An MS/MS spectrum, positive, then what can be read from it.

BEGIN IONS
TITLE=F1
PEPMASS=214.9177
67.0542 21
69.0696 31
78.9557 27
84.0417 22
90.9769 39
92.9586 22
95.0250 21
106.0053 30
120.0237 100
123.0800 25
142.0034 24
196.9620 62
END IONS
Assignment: Reads as inorganic or metal-containing ion. This scan alone may not settle the call. Estimated probability 0.78. Eluted at 0.7 min.

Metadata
Study organism: Cyanobacteria
MS platform: Q Exactive
Study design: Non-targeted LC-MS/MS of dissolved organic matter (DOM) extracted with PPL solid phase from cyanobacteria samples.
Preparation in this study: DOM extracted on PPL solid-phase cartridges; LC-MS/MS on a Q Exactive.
Extract: PPL solid phase extraction
Material: dissolved organic matter PPL extract
Title: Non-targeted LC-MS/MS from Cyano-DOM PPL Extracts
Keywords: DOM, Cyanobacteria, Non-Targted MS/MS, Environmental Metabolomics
